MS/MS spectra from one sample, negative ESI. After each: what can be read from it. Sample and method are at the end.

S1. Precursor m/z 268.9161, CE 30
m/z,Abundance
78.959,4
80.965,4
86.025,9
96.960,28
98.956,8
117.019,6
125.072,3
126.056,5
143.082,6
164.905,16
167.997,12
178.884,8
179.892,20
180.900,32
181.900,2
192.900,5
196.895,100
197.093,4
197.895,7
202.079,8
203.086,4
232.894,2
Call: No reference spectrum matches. No formula scored well. It comes off at 316 s.

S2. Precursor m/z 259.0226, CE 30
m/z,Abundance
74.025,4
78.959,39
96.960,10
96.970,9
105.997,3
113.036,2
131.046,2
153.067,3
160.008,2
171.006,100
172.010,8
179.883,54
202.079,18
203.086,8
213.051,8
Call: Tentative composition C6H12O9P-. (p = 0.87) The spectrum may be mixed. It comes off at 318 s.
Annotated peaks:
171.006 C3H8O6P- (loss of C3H4O3)
96.970 H2O4P-
78.959 O3P-

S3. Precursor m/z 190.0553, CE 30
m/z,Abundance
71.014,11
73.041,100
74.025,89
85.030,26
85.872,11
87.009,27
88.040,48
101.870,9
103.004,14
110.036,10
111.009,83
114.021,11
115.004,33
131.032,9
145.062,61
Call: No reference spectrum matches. No formula scored well. Small ions: 88.040 C3H6NO2-, 87.009 C3H3O3-, 85.030 C4H5O2-, 74.025 C2H4NO2-, 71.014 C3H3O2-. Possible markers: 74.025 (glycinate). It comes off at 316 s.

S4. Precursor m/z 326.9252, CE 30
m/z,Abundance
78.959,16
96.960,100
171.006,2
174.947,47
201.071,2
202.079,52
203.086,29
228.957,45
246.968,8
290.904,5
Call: Reads as inorganic or metal-containing ion. (p = 0.65). It comes off at 317 s.

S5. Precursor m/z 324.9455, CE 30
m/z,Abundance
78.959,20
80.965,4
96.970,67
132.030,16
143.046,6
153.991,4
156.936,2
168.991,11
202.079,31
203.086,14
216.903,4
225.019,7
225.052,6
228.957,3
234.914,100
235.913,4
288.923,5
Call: Tentative composition C7H7N2O7P2S-. (p = 0.51). It comes off at 315 s.
Annotated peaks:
234.914 C4HN2O4P2S- (loss of C3H6O3)
143.046 C5H7N2O3-
132.030 C4H6NO4-
96.970 H2O4P-
78.959 O3P-

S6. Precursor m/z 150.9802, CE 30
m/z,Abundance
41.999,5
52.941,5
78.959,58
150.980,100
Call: Likely formula C3H5O5P ([M-H]-, ion C3H4O5P-). (p = 0.88). It comes off at 322 s.
Annotated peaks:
150.980 precursor
78.959 O3P- (loss of C3H4O2)
Candidates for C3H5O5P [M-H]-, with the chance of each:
2-oxabicyclo[1.1.0]butan-4-yl dihydrogen phosphate, O=P(O)(O)OC1C2OC21, p=0.11
other, p=0.89

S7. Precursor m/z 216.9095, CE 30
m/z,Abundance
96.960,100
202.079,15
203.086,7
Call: Reads as inorganic or metal-containing ion. (p = 0.65). It comes off at 318 s.

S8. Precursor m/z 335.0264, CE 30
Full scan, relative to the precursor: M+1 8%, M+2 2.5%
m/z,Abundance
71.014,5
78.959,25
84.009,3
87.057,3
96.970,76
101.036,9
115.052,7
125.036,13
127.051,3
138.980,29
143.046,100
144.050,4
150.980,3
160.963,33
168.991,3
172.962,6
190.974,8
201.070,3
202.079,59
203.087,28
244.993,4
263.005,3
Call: [M+Na-2H]- of C8H15N2O9P; best candidate, uncertain: Phosphoribosyl-N-formylglycineamide, O=CNCC(=O)NC1OC(COP(=O)(O)O)C(O)C1O. Another ion of the same compound would help confirm this. (p = 0.61). It comes off at 321 s.
Annotated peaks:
172.962 C3H3NaO5P-
160.963 C2H3NaO5P-
143.046 C5H7N2O3-
138.980 C2H4O5P-
125.036 C5H5N2O2-
115.052 C4H7N2O2-
101.036 C3H5N2O2-
96.970 H2O4P-
78.959 O3P-
71.014 C3H3O2-

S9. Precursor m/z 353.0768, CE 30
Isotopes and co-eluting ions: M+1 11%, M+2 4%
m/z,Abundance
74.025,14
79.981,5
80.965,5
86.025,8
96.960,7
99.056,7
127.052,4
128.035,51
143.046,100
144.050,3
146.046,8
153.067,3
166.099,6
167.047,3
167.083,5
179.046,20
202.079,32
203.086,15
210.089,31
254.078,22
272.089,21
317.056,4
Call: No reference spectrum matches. No formula scored well. Small ions: 166.099 C8H12N3O-, 146.046 C5H8NO4-, 143.046 C5H7N2O3-, 128.035 C5H6NO3-, 99.056 C4H7N2O-, 86.025 C3H4NO2-, 74.025 C2H4NO2-. It comes off at 319 s.

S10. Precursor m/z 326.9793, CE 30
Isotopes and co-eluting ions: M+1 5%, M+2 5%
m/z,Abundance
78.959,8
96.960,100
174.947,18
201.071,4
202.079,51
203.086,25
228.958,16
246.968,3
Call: Reads as inorganic or metal-containing ion. (p = 0.65). It comes off at 318 s.

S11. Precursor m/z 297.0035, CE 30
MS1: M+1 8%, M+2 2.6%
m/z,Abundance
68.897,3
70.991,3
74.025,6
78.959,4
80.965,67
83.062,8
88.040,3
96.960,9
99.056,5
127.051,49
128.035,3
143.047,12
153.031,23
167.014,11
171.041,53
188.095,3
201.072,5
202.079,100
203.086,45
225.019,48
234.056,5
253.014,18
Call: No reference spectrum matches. No formula scored well. Precursor loses CO2 to 253.014. Small ions: 171.041 C6H7N2O4-, 153.031 C6H5N2O3-, 143.047 C5H7N2O3-, 127.051 C5H7N2O2-, 99.056 C4H7N2O-, 83.062 C4H7N2-, 74.025 C2H4NO2-. It comes off at 316 s.

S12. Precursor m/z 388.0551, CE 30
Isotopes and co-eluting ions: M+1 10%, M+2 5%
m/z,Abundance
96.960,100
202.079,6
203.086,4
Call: Reads as inorganic or metal-containing ion. (p = 0.65). It comes off at 317 s.

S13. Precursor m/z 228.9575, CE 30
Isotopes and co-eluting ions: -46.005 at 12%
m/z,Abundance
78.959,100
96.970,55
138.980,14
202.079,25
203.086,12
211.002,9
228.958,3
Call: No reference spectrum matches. Tentative formulas, best first: C4H6O7PS- 0.37. It comes off at 321 s.

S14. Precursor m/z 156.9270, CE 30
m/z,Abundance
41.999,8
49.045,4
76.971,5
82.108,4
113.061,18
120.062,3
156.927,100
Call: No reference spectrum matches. No formula scored well. Precursor loses SO3 to 76.971. It comes off at 317 s.

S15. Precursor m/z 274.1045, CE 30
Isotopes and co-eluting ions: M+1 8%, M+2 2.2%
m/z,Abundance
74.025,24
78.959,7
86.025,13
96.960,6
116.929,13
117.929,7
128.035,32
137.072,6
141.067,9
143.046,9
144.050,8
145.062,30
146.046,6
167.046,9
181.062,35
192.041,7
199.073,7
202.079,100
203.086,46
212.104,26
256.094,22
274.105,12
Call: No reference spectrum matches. No formula scored well. Precursor loses H2O to 256.094, C5H7NO3 to 145.062. Small ions: 145.062 C5H9N2O3-, 143.046 C5H7N2O3-, 137.072 C7H9N2O-, 128.035 C5H6NO3-, 86.025 C3H4NO2-, 74.025 C2H4NO2-. Possible markers: 74.025 (glycinate). It comes off at 314 s.

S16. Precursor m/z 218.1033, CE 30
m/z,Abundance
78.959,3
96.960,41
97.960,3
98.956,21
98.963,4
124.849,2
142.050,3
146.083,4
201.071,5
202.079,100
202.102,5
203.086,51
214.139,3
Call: Ion formula C9H16NO5-; adduct and structure open. A better scan would help confirm this. Much of the strong signal is not assigned to this ion. It comes off at 317 s.

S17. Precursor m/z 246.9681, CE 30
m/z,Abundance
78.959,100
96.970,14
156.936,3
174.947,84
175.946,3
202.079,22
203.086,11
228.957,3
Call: Reads as inorganic or metal-containing ion. (p = 0.80). It comes off at 315 s.

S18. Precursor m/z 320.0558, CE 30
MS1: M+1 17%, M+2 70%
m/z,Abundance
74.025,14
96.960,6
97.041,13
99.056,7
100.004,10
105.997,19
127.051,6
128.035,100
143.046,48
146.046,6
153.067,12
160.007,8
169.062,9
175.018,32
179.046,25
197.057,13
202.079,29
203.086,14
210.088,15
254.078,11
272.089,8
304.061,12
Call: Tentative composition C10H14N3O7S-. This spectrum alone may not be enough to confirm it. (p = 0.61). It comes off at 318 s.
Annotated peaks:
272.089 C10H14N3O6- (loss of OS)
254.078 C10H12N3O5- (loss of H2O2S)
210.088 C9H12N3O3-
197.057 C8H9N2O4-
179.046 C8H7N2O3-
175.018 C5H7N2O3S-
169.062 C7H9N2O3-
160.007 C5H6NO3S-
153.067 C7H9N2O2-
146.046 C5H8NO4-
143.046 C5H7N2O3-
128.035 C5H6NO3-
127.051 C5H7N2O2-
105.997 C2H4NO2S-
100.004 C3H2NO3-
99.056 C4H7N2O-
97.041 C4H5N2O-
96.960 HO4S-
74.025 C2H4NO2-

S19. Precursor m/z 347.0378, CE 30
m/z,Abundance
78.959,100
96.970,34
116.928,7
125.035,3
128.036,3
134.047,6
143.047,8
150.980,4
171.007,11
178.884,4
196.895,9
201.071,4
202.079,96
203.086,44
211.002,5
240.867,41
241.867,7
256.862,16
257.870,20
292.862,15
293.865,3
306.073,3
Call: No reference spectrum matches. No formula scored well. Small ions: 134.047 C5H4N5-. The spectrum may be mixed. It comes off at 315 s.

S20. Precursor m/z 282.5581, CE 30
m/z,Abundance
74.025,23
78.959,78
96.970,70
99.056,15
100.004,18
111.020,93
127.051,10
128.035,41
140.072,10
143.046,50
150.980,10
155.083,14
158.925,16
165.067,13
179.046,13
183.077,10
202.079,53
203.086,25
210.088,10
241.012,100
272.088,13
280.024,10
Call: Reads as multiply charged ion. Another ion of the same compound would help confirm this. (p = 0.90) The spectrum may be mixed. It comes off at 321 s.

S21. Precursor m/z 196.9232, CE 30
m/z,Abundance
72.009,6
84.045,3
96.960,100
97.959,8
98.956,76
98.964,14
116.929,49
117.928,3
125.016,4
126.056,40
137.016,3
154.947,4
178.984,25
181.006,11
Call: Reads as inorganic or metal-containing ion. (p = 0.80). It comes off at 318 s.

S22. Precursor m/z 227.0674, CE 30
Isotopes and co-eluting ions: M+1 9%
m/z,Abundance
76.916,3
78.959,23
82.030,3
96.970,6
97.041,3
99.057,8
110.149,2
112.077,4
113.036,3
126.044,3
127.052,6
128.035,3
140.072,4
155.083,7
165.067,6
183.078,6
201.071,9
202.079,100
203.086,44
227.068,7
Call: Tentative composition C9H11N2O5-. This spectrum alone may not be enough to confirm it. Much of the strong signal is not assigned to this ion. It comes off at 316 s.

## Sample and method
Acquired on: Thermo Orbitrap Exploris 120
Study design: Untargeted metabolomics of wild-type and CRISPR TIGAR-knockout HT-29 Cl.16E goblet-like colon cells grown in bicarbonate-free DMEM with dialyzed serum. The design compares knockout with wild type, three biological replicates each, to see effects on the pentose phosphate pathway.
Run details: run type: pooled QC; chromatography: HILIC; ACQUITY UPLC BEH Amide (150 x 2.1 mm, 1.7 μm); material: Tumor cells
Title: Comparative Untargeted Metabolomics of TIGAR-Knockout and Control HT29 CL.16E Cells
